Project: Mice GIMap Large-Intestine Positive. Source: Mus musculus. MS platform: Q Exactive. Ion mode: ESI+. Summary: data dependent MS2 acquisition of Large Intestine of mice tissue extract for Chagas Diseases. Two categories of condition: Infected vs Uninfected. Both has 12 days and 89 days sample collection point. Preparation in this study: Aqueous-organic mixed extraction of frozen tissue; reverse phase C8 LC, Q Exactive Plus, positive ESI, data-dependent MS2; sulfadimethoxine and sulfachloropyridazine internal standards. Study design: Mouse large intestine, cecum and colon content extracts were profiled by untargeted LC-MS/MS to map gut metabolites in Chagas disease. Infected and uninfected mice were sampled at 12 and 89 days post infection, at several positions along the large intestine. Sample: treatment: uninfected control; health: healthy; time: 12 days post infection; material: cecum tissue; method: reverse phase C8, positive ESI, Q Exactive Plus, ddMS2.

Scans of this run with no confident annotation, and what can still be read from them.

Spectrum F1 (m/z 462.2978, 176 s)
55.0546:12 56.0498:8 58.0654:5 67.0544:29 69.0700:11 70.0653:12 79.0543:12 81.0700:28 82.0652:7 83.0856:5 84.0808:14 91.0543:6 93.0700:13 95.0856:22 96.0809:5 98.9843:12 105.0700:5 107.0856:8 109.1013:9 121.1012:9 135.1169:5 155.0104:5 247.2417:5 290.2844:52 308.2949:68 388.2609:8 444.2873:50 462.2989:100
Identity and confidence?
Probably LPE O-18:3, C23H44NO6P, as [M+H]+.
Annotated peaks: 55.0546 = C4H7+ | 56.0498 = C3H6N+ | 58.0654 = C3H8N+ | 67.0544 = C5H7+ | 69.0700 = C5H9+ | 70.0653 = C4H8N+ | 79.0543 = C6H7+ | 81.0700 = C6H9+ | 82.0652 = C5H8N+ | 83.0856 = C6H11+ | 84.0808 = C5H10N+ | 91.0543 = C7H7+ | 93.0700 = C7H9+ | 95.0856 = C7H11+ | 96.0809 = C6H10N+ | 98.9843 = H4O4P+ | 105.0700 = C8H9+ | 107.0856 = C8H11+ | 109.1013 = C8H13+ | 121.1012 = C9H13+ | 135.1169 = C10H15+ | 155.0104 = C3H8O5P+ | 247.2417 = C18H31+ | 290.2844 = C20H36N+ | 308.2949 = C20H38NO+ | 388.2609 = C20H39NO4P+ loss of C3H6O2 | 444.2873 = C23H43NO5P+ loss of H2O | 462.2989 = precursor

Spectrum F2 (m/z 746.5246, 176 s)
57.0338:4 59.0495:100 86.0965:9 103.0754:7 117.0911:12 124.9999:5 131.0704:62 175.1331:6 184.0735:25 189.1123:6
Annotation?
Ion C36H76NO14+, likely [M+NH4]+ of C36H72O14; structure open.
Possible structures for C36H72O14 [M+NH4]+ (probability): CC(O)COC(C)COC(C)COC(C)COC(C)COC(C)COC(C)COC(C)COC(C)COC(C)COC(C)COCCC(=O)O: 7% | CC(O)COC(C)COC(C)COC(C)COC(C)COC(C)COC(C)COC(C)COC(C)COC(C)COC(C)COC(C)C(=O)O (in silico): 5% | something else: 88%
Annotated peaks: 57.0338 = C3H5O+ | 59.0495 = C3H7O+ | 103.0754 = C5H11O2+ | 117.0911 = C6H13O2+ | 131.0704 = C6H11O3+ | 175.1331 = C9H19O3+ | 184.0735 = C9H12O4+• | 189.1123 = C9H17O4+

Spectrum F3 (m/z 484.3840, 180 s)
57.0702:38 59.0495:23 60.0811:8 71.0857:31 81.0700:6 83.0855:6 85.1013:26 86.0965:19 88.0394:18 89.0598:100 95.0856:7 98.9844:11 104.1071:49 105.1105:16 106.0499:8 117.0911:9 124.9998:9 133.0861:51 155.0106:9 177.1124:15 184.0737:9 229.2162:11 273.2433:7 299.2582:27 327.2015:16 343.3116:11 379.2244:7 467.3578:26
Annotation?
Tentative composition C24H54NO8+. A better scan would help confirm this.
Annotated peaks: 57.0702 = C4H9+ | 59.0495 = C3H7O+ | 71.0857 = C5H11+ | 81.0700 = C6H9+ | 83.0855 = C6H11+ | 85.1013 = C6H13+ | 89.0598 = C4H9O2+ | 95.0856 = C7H11+ | 117.0911 = C6H13O2+ | 133.0861 = C6H13O3+ | 177.1124 = C8H17O4+ | 229.2162 = C14H29O2+ | 327.2015 = C14H31O8+ | 467.3578 = C24H51O8+ loss of NH3

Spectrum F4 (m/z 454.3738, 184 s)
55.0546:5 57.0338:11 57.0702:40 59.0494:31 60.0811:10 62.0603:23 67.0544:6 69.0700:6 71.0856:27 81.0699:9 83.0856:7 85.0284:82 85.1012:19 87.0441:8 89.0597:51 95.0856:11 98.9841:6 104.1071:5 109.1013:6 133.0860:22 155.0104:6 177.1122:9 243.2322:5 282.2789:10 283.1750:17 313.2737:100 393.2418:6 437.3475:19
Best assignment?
Tentative composition C23H52NO7+.
Annotated peaks: 55.0546 = C4H7+ | 57.0338 = C3H5O+ | 57.0702 = C4H9+ | 59.0494 = C3H7O+ | 67.0544 = C5H7+ | 69.0700 = C5H9+ | 71.0856 = C5H11+ | 81.0699 = C6H9+ | 83.0856 = C6H11+ | 85.0284 = C4H5O2+ | 85.1012 = C6H13+ | 87.0441 = C4H7O2+ | 89.0597 = C4H9O2+ | 95.0856 = C7H11+ | 109.1013 = C8H13+ | 133.0860 = C6H13O3+ | 177.1122 = C8H17O4+ | 243.2322 = C15H31O2+ | 283.1750 = C12H27O7+ | 437.3475 = C23H49O7+ loss of NH3

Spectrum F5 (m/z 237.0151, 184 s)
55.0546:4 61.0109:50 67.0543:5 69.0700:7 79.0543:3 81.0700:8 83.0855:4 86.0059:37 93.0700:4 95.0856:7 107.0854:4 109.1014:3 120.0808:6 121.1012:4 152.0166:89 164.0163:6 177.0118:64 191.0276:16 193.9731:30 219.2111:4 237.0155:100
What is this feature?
Tentatively 2-(4,5-dihydro-1,3-thiazol-2-yl)-1,3-benzothiazol-6-ol, Oc1ccc2nc(C3=NCCS3)sc2c1 (C10H8N2OS2, [M+H]+).
Possible structures for C10H8N2OS2 [M+H]+ (probability): 2-(4,5-dihydro-1,3-thiazol-2-yl)-1,3-benzothiazol-6-ol, Oc1ccc2nc(C3=NCCS3)sc2c1: 52% | 2-(4,5-dihydro-1,3-thiazol-2-yl)-1,2-benzothiazol-3-one, O=c1c2ccccc2sn1C1=NCCS1: 4% | 2-(4,5-dihydro-1,3-thiazol-2-yl)-1,3-benzothiazol-4-ol, Oc1cccc2sc(C3=NCCS3)nc12: 4% | something else: 40%
Annotated peaks: 61.0109 = C2H5S+ | 86.0059 = C3H4NS+ | 152.0166 = C7H6NOS+ loss of C3H3NS | 164.0163 = C8H6NOS+ loss of C2H3NS | 177.0118 = C8H5N2OS+ loss of C2H4S | 191.0276 = C9H7N2OS+ loss of CH2S | 237.0155 = precursor

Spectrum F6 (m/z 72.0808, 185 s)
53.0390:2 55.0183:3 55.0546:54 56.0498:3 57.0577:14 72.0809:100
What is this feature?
Ion formula C4H10N+; adduct and structure open.
Annotated peaks: 55.0546 = C4H7+ loss of NH3 | 56.0498 = C3H6N+ loss of CH4 | 72.0809 = precursor

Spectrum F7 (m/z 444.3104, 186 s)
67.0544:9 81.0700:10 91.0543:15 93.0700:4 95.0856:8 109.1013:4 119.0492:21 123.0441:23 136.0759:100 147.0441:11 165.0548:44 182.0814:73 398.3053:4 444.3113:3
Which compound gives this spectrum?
A weak lead: FA 18:2 amide of tyrosine, C27H41NO4, [M+H]+.
Annotated peaks: 67.0544 = C5H7+ | 81.0700 = C6H9+ | 91.0543 = C7H7+ | 95.0856 = C7H11+ | 119.0492 = C8H7O+ | 123.0441 = C7H7O2+ | 136.0759 = C8H10NO+ | 147.0441 = C9H7O2+ | 165.0548 = C9H9O3+ | 182.0814 = C9H12NO3+ | 444.3113 = precursor

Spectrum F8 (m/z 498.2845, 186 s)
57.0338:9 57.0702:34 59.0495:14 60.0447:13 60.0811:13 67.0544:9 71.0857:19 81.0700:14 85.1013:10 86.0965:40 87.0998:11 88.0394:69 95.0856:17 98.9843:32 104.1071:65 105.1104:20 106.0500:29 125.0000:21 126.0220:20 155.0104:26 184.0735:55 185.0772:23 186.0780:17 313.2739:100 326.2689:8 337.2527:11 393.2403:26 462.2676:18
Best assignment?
A weak lead: LPS 16:0, C22H44NO9P, [M+H]+.
Annotated peaks: 57.0338 = C3H5O+ | 57.0702 = C4H9+ | 59.0495 = C3H7O+ | 60.0447 = C2H6NO+ | 60.0811 = C3H10N+ | 67.0544 = C5H7+ | 71.0857 = C5H11+ | 81.0700 = C6H9+ | 85.1013 = C6H13+ | 86.0965 = C5H12N+ | 88.0394 = C3H6NO2+ | 95.0856 = C7H11+ | 98.9843 = H4O4P+ | 104.1071 = C5H14NO+ | 106.0500 = C3H8NO3+ | 125.0000 = C2H6O4P+ | 155.0104 = C3H8O5P+ | 184.0735 = C5H15NO4P+ | 313.2739 = C19H37O3+ | 326.2689 = C19H36NO3+ | 393.2403 = C19H38O6P+

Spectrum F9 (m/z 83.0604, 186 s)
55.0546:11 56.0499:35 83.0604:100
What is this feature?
Ion C4H7N2+, likely [M+H]+ of C4H6N2; structure open. A better scan would help confirm this.
Possible structures for C4H6N2 [M+H]+ (probability): Fomepizole, Cc1cn[nH]c1: 28% | 4-methylimidazole, Cc1cnc[nH]1: 7% | 1-Methylimidazole, Cn1ccnc1: 6% | something else: 59%
Annotated peaks: 56.0499 = C3H6N+ loss of HCN | 83.0604 = precursor

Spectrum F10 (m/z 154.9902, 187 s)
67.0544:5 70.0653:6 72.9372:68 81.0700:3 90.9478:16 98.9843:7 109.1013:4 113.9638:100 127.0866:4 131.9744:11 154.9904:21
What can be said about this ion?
Reads as inorganic or metal-containing ion.

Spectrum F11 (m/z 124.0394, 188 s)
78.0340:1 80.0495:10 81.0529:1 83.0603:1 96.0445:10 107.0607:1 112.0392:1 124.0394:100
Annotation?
[M+H]+ of C6H5NO2; probably nicotinic acid, O=C(O)c1cccnc1 or a near isomer.
Possible structures for C6H5NO2 [M+H]+ (probability): nicotinic acid, O=C(O)c1cccnc1: 37% | Isonicotinic acid, O=C(O)c1ccncc1: 7% | 1,4-dihydrofuro[3,4-b]pyrrol-6-one, O=C1OCc2cc[nH]c21: 3% | something else: 53%
Annotated peaks: 78.0340 = C5H4N+ loss of CH2O2 | 80.0495 = C5H6N+ loss of CO2 | 96.0445 = C5H6NO+ loss of CO | 124.0394 = precursor

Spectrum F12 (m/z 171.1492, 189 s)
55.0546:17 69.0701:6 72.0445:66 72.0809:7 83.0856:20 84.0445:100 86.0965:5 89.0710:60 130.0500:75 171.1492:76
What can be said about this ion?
Ion C9H19N2O+, likely [M+H]+ of C9H18N2O; structure open.
Annotated peaks: 55.0546 = C4H7+ | 69.0701 = C5H9+ | 72.0445 = C3H6NO+ loss of C6H13N | 72.0809 = C4H10N+ loss of C5H9NO | 83.0856 = C6H11+ loss of C3H8N2O | 84.0445 = C4H6NO+ loss of C5H13N | 86.0965 = C5H12N+ loss of C4H7NO | 89.0710 = C3H9N2O+ loss of C6H10 | 171.1492 = precursor

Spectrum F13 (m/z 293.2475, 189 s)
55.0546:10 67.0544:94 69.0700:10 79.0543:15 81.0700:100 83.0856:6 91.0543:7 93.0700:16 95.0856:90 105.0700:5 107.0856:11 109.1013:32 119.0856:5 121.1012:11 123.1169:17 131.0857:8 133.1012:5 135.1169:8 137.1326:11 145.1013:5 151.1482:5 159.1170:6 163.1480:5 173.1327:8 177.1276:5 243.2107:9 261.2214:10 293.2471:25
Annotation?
A weak lead: FA 18:3 methyl ester, C19H32O2, [M+H]+.
Annotated peaks: 55.0546 = C4H7+ | 67.0544 = C5H7+ | 69.0700 = C5H9+ | 79.0543 = C6H7+ | 81.0700 = C6H9+ | 83.0856 = C6H11+ | 91.0543 = C7H7+ | 93.0700 = C7H9+ | 95.0856 = C7H11+ | 105.0700 = C8H9+ | 107.0856 = C8H11+ | 109.1013 = C8H13+ | 119.0856 = C9H11+ | 121.1012 = C9H13+ | 123.1169 = C9H15+ | 131.0857 = C10H11+ | 133.1012 = C10H13+ | 135.1169 = C10H15+ | 137.1326 = C10H17+ | 145.1013 = C11H13+ | 151.1482 = C11H19+ | 159.1170 = C12H15+ | 163.1480 = C12H19+ | 177.1276 = C12H17O+ | 243.2107 = C18H27+ loss of CH6O2 | 261.2214 = C18H29O+ loss of CH4O | 293.2471 = precursor

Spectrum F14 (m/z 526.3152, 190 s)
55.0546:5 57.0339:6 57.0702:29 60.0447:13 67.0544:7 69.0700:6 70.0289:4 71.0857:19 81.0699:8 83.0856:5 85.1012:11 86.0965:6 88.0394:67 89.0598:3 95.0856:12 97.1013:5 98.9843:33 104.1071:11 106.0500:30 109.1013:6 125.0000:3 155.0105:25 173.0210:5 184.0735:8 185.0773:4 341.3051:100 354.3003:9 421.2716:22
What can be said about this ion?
A weak lead: LPS 18:0, C24H48NO9P, [M+H]+.
Annotated peaks: 55.0546 = C4H7+ | 57.0339 = C3H5O+ | 57.0702 = C4H9+ | 60.0447 = C2H6NO+ | 67.0544 = C5H7+ | 69.0700 = C5H9+ | 71.0857 = C5H11+ | 81.0699 = C6H9+ | 83.0856 = C6H11+ | 85.1012 = C6H13+ | 86.0965 = C5H12N+ | 88.0394 = C3H6NO2+ | 95.0856 = C7H11+ | 97.1013 = C7H13+ | 98.9843 = H4O4P+ | 104.1071 = C5H14NO+ | 106.0500 = C3H8NO3+ | 109.1013 = C8H13+ | 155.0105 = C3H8O5P+ | 173.0210 = C3H10O6P+ | 184.0735 = C5H15NO4P+ | 341.3051 = C21H41O3+ | 354.3003 = C21H40NO3+ | 421.2716 = C21H42O6P+

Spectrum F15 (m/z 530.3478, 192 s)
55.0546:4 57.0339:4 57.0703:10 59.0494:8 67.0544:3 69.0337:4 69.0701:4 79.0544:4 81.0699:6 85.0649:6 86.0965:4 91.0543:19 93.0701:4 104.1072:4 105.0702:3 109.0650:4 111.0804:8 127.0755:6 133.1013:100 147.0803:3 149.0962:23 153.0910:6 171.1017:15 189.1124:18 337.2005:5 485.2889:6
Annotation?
Ion C31H48NO6+, likely [M+NH4]+ of C31H44O6; structure open.
Annotated peaks: 57.0339 = C3H5O+ | 57.0703 = C4H9+ | 59.0494 = C3H7O+ | 69.0701 = C5H9+ | 79.0544 = C6H7+ | 81.0699 = C6H9+ | 85.0649 = C5H9O+ | 91.0543 = C7H7+ | 111.0804 = C7H11O+ | 127.0755 = C7H11O2+ | 133.1013 = C10H13+ | 149.0962 = C10H13O+ | 153.0910 = C9H13O2+ | 171.1017 = C9H15O3+ | 189.1124 = C9H17O4+ | 337.2005 = C19H29O5+ | 485.2889 = C29H41O6+ loss of C2H7N

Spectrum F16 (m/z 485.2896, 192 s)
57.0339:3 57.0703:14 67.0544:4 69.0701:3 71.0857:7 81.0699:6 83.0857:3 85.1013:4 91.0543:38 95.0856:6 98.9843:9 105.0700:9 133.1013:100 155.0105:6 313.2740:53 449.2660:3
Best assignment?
A weak lead: LPG 16:0, C22H45O9P, [M+H]+.
Annotated peaks: 57.0703 = C4H9+ | 71.0857 = C5H11+ | 81.0699 = C6H9+ | 91.0543 = C7H7+ | 95.0856 = C7H11+ | 98.9843 = H4O4P+ | 105.0700 = C8H9+ | 133.1013 = C10H13+ | 155.0105 = C3H8O5P+ | 313.2740 = C19H37O3+

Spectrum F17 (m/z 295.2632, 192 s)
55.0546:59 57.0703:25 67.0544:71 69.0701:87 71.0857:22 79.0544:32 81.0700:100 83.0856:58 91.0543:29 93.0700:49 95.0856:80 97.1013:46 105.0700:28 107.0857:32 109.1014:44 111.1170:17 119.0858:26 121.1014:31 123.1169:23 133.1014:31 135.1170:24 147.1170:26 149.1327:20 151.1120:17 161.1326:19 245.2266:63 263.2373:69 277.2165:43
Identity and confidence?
A weak lead: FA 18:1;O methyl ester, C19H36O3, [M+H-H2O]+.
Annotated peaks: 55.0546 = C4H7+ | 57.0703 = C4H9+ | 67.0544 = C5H7+ | 69.0701 = C5H9+ | 71.0857 = C5H11+ | 79.0544 = C6H7+ | 81.0700 = C6H9+ | 83.0856 = C6H11+ | 91.0543 = C7H7+ | 93.0700 = C7H9+ | 95.0856 = C7H11+ | 97.1013 = C7H13+ | 105.0700 = C8H9+ | 107.0857 = C8H11+ | 109.1014 = C8H13+ | 111.1170 = C8H15+ | 119.0858 = C9H11+ | 121.1014 = C9H13+ | 123.1169 = C9H15+ | 133.1014 = C10H13+ | 135.1170 = C10H15+ | 147.1170 = C11H15+ | 149.1327 = C11H17+ | 151.1120 = C10H15O+ | 161.1326 = C12H17+ | 245.2266 = C18H29+ loss of CH6O2 | 263.2373 = C18H31O+ loss of CH4O

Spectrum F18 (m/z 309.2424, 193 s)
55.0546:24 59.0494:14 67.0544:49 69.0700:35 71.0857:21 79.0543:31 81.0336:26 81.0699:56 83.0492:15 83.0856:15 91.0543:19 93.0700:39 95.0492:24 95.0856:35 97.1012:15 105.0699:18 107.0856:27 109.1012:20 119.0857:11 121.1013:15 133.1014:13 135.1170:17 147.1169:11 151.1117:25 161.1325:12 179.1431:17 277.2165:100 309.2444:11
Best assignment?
A weak lead: FA 18:3;O methyl ester, C19H32O3, [M+H]+.
Annotated peaks: 55.0546 = C4H7+ | 59.0494 = C3H7O+ | 67.0544 = C5H7+ | 69.0700 = C5H9+ | 71.0857 = C5H11+ | 79.0543 = C6H7+ | 81.0336 = C5H5O+ | 81.0699 = C6H9+ | 83.0492 = C5H7O+ | 83.0856 = C6H11+ | 91.0543 = C7H7+ | 93.0700 = C7H9+ | 95.0492 = C6H7O+ | 95.0856 = C7H11+ | 97.1012 = C7H13+ | 105.0699 = C8H9+ | 107.0856 = C8H11+ | 109.1012 = C8H13+ | 119.0857 = C9H11+ | 121.1013 = C9H13+ | 133.1014 = C10H13+ | 135.1170 = C10H15+ | 147.1169 = C11H15+ | 151.1117 = C10H15O+ | 161.1325 = C12H17+ | 179.1431 = C12H19O+ | 277.2165 = C18H29O2+ loss of CH4O | 309.2444 = precursor

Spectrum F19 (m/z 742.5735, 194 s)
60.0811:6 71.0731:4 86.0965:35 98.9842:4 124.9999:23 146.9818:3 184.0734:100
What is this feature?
Probably PC O-34:3, C42H80NO7P, as [M+H]+.
Annotated peaks: 60.0811 = C3H10N+ | 86.0965 = C5H12N+ | 124.9999 = C2H6O4P+ | 184.0734 = C5H15NO4P+
